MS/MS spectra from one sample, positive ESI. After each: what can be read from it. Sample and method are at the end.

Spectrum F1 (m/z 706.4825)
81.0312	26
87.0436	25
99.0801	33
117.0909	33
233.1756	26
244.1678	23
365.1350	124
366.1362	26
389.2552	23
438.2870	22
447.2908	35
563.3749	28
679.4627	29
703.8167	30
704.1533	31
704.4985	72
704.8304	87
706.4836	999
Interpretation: Fragments with one fitting formula: 117.0909 C6H13O2+, 99.0801 C6H11O+, 87.0436 C4H7O2+. Elutes at 10.5 min.

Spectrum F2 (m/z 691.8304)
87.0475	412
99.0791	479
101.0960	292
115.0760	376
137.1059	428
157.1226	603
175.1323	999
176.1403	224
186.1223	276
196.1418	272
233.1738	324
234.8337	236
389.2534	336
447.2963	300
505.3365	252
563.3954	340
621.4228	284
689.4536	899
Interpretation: Fragments with one fitting formula: 157.1226 C9H17O2+, 101.0960 C6H13O+. Elutes at 10.6 min.

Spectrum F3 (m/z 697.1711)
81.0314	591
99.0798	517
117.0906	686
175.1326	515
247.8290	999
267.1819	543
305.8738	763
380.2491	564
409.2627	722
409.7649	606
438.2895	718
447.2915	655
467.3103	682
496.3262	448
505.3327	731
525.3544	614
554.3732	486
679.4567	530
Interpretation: Fragments with one fitting formula: 117.0906 C6H13O2+. Elutes at 10.6 min.

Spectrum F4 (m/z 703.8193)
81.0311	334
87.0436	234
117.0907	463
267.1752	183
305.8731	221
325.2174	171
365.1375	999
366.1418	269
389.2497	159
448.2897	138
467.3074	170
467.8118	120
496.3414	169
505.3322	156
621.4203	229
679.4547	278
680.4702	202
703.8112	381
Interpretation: Fragments with one fitting formula: 117.0907 C6H13O2+, 87.0436 C4H7O2+. Elutes at 10.4 min.

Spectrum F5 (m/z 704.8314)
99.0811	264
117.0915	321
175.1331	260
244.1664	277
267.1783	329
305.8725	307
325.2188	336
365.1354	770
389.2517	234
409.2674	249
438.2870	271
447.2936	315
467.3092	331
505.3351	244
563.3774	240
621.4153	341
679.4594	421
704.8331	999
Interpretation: Fragments with one fitting formula: 117.0915 C6H13O2+. Elutes at 10.5 min.

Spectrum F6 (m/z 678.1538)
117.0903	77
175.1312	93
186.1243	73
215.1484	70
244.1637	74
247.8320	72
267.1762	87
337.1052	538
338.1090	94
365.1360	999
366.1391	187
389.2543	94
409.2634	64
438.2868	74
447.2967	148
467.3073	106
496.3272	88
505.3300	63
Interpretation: No annotation. Elutes at 10.4 min.

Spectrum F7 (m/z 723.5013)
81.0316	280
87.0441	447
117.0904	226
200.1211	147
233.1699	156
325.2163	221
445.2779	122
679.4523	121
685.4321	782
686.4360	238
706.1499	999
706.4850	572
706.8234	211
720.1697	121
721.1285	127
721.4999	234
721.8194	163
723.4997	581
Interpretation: Fragments with one fitting formula: 87.0441 C4H7O2+. Elutes at 10.7 min.

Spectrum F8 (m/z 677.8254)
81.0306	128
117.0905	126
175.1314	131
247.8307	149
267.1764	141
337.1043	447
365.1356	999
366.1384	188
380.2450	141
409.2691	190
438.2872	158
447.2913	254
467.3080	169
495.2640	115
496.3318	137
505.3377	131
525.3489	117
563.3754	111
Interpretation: Fragments with one fitting formula: 117.0905 C6H13O2+. Elutes at 10.3 min.

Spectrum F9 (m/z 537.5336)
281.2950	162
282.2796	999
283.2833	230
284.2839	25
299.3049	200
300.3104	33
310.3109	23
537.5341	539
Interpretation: [M+H]+ of C34H68N2O2; a weak lead is N-[2-(hexadecanoylamino)ethyl]hexadecanamide, CCCCCCCCCCCCCCCC(=O)NCCNC(=O)CCCCCCCCCCCCCCC or something close to it. Class: Fatty Acyls. Elutes at 10.5 min.
Candidates for C34H68N2O2 [M+H]+, with the chance of each: N-[2-(hexadecanoylamino)ethyl]hexadecanamide, CCCCCCCCCCCCCCCC(=O)NCCNC(=O)CCCCCCCCCCCCCCC (68%); other (32%)
Peak assignments: 281.2950: C18H37N2+; 282.2796: C18H36NO+; 299.3049: C18H39N2O+; 537.5341: C34H69N2O2+ precursor

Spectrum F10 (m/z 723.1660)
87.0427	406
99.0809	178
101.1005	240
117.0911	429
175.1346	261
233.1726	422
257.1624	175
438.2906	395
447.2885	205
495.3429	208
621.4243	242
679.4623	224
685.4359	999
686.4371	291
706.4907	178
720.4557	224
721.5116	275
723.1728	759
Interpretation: Fragments with one fitting formula: 117.0911 C6H13O2+, 99.0809 C6H11O+. Elutes at 10.7 min.

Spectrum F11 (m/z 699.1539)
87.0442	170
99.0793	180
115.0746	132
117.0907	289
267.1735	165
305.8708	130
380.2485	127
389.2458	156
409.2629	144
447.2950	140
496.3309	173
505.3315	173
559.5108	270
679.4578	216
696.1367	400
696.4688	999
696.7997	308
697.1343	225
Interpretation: Fragments with one fitting formula: 117.0907 C6H13O2+, 87.0442 C4H7O2+. Elutes at 10.5 min.

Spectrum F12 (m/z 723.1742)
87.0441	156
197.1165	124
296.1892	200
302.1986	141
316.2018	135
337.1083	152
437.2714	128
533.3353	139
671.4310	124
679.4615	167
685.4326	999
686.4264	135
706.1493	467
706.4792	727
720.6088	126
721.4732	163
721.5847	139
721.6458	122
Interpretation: Neutral losses: NH3 to 706.1493. Fragments with one fitting formula: 87.0441 C4H7O2+. Elutes at 10.6 min.

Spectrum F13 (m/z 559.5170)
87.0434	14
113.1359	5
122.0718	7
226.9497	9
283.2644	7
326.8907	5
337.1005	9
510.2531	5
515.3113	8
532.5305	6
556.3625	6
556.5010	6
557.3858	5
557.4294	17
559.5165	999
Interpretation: Ion formula C34H68N2NaO2+; adduct and structure open. Another ion of the same compound would help confirm this. Elutes at 10.4 min.

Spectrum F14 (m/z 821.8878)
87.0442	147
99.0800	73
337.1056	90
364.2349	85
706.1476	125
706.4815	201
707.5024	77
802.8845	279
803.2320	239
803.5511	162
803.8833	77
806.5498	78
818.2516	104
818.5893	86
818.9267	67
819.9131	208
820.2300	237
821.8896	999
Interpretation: Fragments with one fitting formula: 99.0800 C6H11O+, 87.0442 C4H7O2+. Elutes at 10.6 min.

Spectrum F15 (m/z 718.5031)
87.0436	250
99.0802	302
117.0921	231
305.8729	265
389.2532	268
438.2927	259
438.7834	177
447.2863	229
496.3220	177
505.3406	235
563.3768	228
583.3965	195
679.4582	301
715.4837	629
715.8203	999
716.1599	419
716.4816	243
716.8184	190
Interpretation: Fragments with one fitting formula: 99.0802 C6H11O+, 87.0436 C4H7O2+. Elutes at 10.8 min.

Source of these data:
Source: Homo sapiens
MS platform: maXis
Preparation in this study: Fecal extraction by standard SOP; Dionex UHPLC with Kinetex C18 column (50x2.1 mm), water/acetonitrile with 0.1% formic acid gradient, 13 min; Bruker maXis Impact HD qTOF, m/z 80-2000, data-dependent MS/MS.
Sample metadata: material: feces
Project: Danone fermentation study
